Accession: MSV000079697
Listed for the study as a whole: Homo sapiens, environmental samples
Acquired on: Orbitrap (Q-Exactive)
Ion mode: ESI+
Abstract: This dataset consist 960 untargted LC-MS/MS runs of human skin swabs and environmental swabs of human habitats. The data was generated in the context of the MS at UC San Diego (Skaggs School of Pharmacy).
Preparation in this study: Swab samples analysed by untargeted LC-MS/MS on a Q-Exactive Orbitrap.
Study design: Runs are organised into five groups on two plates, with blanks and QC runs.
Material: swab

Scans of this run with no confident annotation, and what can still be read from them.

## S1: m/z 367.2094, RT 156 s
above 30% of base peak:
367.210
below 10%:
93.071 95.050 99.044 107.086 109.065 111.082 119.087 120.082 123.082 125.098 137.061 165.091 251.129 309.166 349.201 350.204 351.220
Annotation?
Small ions: 109.065 C7H9O+, 107.086 C8H11+, 99.044 C5H7O2+, 95.050 C6H7O+.

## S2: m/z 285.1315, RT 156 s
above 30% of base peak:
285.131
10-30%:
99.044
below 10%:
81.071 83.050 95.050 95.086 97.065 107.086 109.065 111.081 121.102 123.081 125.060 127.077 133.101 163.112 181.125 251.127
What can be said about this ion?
Tentative composition C12H22NaO6+. A better scan would help confirm this.

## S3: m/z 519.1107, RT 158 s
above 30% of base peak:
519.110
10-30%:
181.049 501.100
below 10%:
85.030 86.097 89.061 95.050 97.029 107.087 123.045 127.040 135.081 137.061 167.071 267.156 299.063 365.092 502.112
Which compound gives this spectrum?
Losses from the precursor: H2O to 501.100. Small ions: 86.097 C5H12N+.

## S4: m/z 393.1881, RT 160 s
above 30% of base peak:
393.188 [precursor]
below 10%:
89.060 [C4H9O2+] 93.071 95.049 [C6H7O+] 95.087 99.045 [C5H7O2+] 107.086 [C8H11+] 109.065 [C7H9O+] 121.102 123.080 125.096 133.086 [C6H13O3+] 149.023 [C8H5O3+] 150.027 279.131 335.182 [C17H28NaO5+ loss of C2H2O2] 377.202
Best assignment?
Tentative composition C19H30NaO7+. A better scan would help confirm this.

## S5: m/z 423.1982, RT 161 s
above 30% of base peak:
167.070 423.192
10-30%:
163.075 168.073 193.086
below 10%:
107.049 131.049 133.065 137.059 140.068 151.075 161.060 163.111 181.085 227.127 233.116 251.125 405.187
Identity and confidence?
Small ions: 107.049 C7H7O+. Candidate ion formulas, none certain: C20H32NaO8+ (87% of fragment height).

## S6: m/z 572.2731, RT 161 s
above 30% of base peak:
167.070 [C9H11O3+]
10-30%:
163.075 [C10H11O2+] 168.073 181.049 [C9H9O4+] 193.086 [C11H13O3+] 355.153 387.179 405.190 [C22H29O7+]
below 10%:
137.060 [C8H9O2+] 151.075 [C9H11O2+] 161.060 [C10H9O2+] 177.091 179.070 181.085 [C10H13O3+] 194.089 233.117 [C14H17O3+] 356.158 406.194
Best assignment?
Tentatively Ssioriside, COc1cc(CC(CO)C(COC2OCC(O)C(O)C2O)Cc2cc(OC)c(O)c(OC)c2)cc(OC)c1O or a related isomer (C27H38O12, [M+NH4]+). Likely class: Lignan glycosides.
Candidates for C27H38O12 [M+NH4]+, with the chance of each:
0.68 Ssioriside, COc1cc(CC(CO)C(COC2OCC(O)C(O)C2O)Cc2cc(OC)c(O)c(OC)c2)cc(OC)c1O
0.32 something else

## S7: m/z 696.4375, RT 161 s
above 30% of base peak:
89.060 [C4H9O2+] 133.086 [C6H13O3+]
10-30%:
87.045 [C4H7O2+] 177.112 [C8H17O4+]
below 10%:
81.035 90.064 117.092 131.071 134.091 140.069 175.098 181.052 221.141 351.181 353.198 367.212 393.191 679.411 [C30H63O16+ loss of NH3]
Best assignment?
[M+NH4]+ of C30H62O16, probably HO-PEG15-OH, OCCOCCOCCOCCOCCOCCOCCOCCOCCOCCOCCOCCOCCOCCOCCO. Likely class: Organooxygen compounds.
Candidates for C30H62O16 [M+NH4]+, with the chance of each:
0.88 HO-PEG15-OH, OCCOCCOCCOCCOCCOCCOCCOCCOCCOCCOCCOCCOCCOCCOCCO
0.12 something else

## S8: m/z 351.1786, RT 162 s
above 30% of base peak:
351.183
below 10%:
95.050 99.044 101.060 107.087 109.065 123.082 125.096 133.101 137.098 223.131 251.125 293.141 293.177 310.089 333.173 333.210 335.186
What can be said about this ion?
Small ions: 133.101 C10H13+, 109.065 C7H9O+, 101.060 C5H9O2+, 99.044 C5H7O2+, 95.050 C6H7O+.
